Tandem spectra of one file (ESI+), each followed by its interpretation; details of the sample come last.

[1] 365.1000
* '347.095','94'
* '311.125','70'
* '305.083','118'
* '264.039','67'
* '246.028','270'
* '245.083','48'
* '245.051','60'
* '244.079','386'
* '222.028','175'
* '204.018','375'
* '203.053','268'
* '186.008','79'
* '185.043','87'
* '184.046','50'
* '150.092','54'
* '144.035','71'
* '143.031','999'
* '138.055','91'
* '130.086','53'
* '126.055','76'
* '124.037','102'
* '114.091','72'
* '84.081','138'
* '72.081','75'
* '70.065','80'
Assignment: Small ions: 150.092 C9H12NO+, 138.055 C7H8NO2+, 130.086 C6H12NO2+, 126.055 C6H8NO2+, 114.091 C6H12NO+, 84.081 C5H10N+, 72.081 C4H10N+, 70.065 C4H8N+. Retention time: 15 s.

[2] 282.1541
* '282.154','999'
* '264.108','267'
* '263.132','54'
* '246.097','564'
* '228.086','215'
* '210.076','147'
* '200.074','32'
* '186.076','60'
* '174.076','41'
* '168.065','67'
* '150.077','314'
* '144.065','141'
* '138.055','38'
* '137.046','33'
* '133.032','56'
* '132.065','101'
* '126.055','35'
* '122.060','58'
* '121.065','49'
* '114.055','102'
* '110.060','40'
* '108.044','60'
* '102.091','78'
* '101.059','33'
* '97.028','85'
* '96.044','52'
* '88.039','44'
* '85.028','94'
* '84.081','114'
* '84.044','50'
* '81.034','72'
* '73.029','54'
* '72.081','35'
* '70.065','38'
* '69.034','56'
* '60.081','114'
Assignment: Losses from the precursor: C6H12O6 to 102.091. Ion formula probably C11H24NO7+. Another ion of the same compound would help confirm this. Retention time: 16 s.

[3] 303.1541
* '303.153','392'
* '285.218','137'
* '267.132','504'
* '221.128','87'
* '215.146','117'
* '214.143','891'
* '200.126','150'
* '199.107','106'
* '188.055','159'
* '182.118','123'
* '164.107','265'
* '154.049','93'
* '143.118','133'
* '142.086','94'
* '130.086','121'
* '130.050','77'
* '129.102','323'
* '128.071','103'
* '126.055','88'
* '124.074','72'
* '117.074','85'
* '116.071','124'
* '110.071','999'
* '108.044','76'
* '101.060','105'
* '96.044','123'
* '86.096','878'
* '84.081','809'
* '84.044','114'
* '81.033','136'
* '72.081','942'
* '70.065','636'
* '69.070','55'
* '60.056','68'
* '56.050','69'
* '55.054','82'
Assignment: Losses from the precursor: 2 H2O to 267.132. Ion formula probably C13H23N2O6+. Another ion of the same compound would help confirm this. Estimated probability 0.53. Retention time: 28 s.

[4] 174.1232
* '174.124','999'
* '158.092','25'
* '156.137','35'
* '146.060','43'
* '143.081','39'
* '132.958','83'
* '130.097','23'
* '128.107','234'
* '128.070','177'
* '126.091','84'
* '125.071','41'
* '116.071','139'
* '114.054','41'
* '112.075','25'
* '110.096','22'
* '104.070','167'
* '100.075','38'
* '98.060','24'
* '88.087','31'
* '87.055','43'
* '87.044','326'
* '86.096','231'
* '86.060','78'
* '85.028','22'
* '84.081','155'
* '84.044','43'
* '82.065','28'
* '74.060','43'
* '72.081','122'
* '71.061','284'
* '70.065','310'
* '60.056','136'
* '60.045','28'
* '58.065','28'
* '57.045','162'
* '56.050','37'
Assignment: Losses from the precursor: CH5N to 143.081. Ion C7H16N3O2+, likely [M+H]+ of C7H15N3O2; structure open. Likely class: Carboxylic acids and derivatives. Estimated probability 0.90. Retention time: 28 s.
Ranked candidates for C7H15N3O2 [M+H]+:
- CN=C(NC)NCCCC(=O)O (in silico) (0.21)
- not listed (0.79)

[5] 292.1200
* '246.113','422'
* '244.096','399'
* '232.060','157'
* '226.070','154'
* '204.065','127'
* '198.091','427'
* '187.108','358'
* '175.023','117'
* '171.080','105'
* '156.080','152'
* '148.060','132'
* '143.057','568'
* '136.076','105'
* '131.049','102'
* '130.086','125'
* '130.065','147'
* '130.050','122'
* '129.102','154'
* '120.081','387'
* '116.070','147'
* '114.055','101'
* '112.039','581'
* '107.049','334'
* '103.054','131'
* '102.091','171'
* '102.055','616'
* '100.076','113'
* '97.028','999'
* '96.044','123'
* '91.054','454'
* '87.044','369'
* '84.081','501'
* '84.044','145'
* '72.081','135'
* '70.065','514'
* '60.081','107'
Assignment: Small ions: 120.081 C8H10N+, 112.039 C5H6NO2+, 102.055 C4H8NO2+, 97.028 C5H5O2+, 91.054 C7H7+, 87.044 C4H7O2+, 84.081 C5H10N+, 70.065 C4H8N+. Commonly read as 120.081 (phenylalanine immonium), 91.054 (benzyl or tropylium), 84.081 (lysine or pipecolate immonium), though other structures fit. Ranked ion formulas (unconfirmed): C14H19N3O2P+ (score 0.25, explains 72%); C12H22NO5S+ (score 0.12, explains 69%). Retention time: 31 s.

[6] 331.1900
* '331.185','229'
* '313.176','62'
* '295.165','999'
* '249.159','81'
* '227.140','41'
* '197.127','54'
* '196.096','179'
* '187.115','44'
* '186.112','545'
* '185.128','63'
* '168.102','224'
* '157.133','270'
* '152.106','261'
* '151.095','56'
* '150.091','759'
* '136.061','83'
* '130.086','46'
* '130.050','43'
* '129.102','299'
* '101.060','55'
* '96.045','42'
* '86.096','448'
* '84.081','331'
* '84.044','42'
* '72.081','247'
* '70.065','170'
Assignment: Small ions: 157.133 C8H17N2O+, 150.091 C9H12NO+, 129.102 C6H13N2O+, 101.060 C5H9O2+, 86.096 C5H12N+, 84.081 C5H10N+, 72.081 C4H10N+, 70.065 C4H8N+. Commonly read as 86.096 (leucine or isoleucine immonium), 84.081 (lysine or pipecolate immonium), 70.065 (proline immonium), though other structures fit. Retention time: 31 s.

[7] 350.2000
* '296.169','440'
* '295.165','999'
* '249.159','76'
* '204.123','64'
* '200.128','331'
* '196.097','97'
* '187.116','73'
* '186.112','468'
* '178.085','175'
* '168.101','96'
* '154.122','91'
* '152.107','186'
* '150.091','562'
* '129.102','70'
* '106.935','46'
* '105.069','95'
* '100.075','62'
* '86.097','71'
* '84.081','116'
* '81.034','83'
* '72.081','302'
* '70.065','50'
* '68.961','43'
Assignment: Small ions: 152.107 C9H14NO+, 150.091 C9H12NO+, 129.102 C6H13N2O+, 105.069 C8H9+, 86.097 C5H12N+, 84.081 C5H10N+, 81.034 C5H5O+, 72.081 C4H10N+. Retention time: 34 s.

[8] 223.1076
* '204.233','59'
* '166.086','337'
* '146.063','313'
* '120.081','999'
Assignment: [M+H]+ of C11H14N2O3; a weak lead is Glycyl-phenylalanine, NCC(=O)NC(Cc1ccccc1)C(=O)O or something close to it. Likely class: Carboxylic acids and derivatives. Estimated probability 0.50. Retention time: 50 s.
Ranked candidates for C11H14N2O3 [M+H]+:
- Glycyl-phenylalanine, NCC(=O)NC(Cc1ccccc1)C(=O)O (0.50)
- not listed (0.50)

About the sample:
Species: Mus musculus
Mass spectrometer: Q Exactive
Study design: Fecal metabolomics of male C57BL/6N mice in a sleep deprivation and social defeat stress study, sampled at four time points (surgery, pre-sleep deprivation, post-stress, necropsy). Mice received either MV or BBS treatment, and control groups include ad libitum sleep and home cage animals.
Sample: material: stool; extract: methanol-water (1:1); strain: C57BL/6N; latitude and longitude as deposited: 42.06 N, 87.67 W; sleep: ad libitum; method: C18 reverse phase, positive mode, Q Exactive; time: surgery; treatment: MV
Data set: ONR Primary - Stool
